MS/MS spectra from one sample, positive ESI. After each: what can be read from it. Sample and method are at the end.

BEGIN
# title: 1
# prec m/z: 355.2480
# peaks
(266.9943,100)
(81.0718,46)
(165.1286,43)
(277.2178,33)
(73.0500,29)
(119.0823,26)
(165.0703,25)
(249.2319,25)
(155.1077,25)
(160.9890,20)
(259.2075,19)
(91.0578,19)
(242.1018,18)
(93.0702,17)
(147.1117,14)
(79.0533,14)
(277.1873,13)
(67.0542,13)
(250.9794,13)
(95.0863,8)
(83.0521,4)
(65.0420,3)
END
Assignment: By mass alone: 165.1286 C11H17O+, 155.1077 C9H15O2+, 147.1117 C6H15N2O2+, 95.0863 C7H11+, 93.0702 C7H9+, 67.0542 C5H7+. Elutes at 1535 s.

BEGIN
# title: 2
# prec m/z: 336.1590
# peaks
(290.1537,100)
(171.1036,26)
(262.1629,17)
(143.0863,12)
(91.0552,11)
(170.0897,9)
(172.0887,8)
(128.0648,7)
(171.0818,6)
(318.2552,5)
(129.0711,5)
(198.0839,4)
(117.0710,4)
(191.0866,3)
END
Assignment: Ion C21H22NO3+, likely [M+H]+ of C21H21NO3; structure open. Elutes at 1536 s.
Annotated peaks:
- 91.0552 = C7H7+
- 129.0711 = C10H9+
- 143.0863 = C11H11+
- 171.0818 = C12H11O+
- 290.1537 = C20H20NO+ loss of CH2O2

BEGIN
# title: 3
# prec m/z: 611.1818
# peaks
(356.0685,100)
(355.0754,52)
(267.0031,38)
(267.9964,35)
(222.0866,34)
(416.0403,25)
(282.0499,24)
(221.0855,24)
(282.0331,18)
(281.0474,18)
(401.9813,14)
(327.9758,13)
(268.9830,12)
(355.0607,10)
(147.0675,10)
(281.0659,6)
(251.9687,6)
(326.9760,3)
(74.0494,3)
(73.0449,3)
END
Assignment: Reads as siloxane background ion. A better scan would help confirm this. Elutes at 1528 s.

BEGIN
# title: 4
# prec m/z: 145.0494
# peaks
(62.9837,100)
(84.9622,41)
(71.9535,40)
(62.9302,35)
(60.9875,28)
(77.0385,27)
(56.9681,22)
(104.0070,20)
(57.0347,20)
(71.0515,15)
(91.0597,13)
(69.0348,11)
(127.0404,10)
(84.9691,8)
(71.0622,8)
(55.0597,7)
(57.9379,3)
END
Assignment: The ion is C6H9O4+. Some main peaks are unassigned, so the spectrum may be mixed. Elutes at 1525 s.

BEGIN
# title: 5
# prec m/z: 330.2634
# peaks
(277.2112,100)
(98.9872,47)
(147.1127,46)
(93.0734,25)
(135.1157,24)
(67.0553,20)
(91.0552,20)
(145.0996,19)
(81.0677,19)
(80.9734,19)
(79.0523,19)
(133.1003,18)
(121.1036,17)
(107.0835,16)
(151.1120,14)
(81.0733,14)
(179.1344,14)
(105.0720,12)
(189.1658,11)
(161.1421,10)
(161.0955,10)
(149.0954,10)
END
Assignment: The ion is C18H36NO4+. Some main peaks are unassigned, so the spectrum may be mixed. Elutes at 1537 s.

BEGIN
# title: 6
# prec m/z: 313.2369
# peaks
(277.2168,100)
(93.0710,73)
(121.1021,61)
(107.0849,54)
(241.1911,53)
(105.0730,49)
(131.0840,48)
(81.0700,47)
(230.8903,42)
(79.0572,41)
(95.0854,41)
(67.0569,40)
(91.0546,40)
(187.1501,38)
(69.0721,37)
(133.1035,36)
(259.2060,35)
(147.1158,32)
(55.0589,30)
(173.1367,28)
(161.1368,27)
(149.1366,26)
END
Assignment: Best ion formula, uncertain: C18H33O4+. Another ion of the same compound would help confirm this. Some main peaks are unassigned, so the spectrum may be mixed. Elutes at 1526 s.

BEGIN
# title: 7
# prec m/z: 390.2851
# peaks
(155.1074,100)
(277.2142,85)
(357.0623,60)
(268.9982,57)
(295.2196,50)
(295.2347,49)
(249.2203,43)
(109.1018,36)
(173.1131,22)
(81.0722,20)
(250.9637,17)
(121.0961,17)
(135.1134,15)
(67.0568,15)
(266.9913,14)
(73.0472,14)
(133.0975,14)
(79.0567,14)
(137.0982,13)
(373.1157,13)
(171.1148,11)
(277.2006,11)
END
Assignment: The ion is C20H40NO6+. Some main peaks are unassigned, so the spectrum may be mixed. Elutes at 1533 s.

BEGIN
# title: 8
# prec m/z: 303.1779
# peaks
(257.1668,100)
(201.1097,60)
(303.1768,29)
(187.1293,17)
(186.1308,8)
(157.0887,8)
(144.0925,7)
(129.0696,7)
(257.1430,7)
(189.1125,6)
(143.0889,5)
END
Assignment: The ion is C18H24NO3+. The selected precursor is its M+1 isotope peak. Elutes at 1529 s.

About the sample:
Source given for the study: vinegar
MS platform: Agilent 5977B,  TripleTOF5600
Material: commercial vinegar
Title: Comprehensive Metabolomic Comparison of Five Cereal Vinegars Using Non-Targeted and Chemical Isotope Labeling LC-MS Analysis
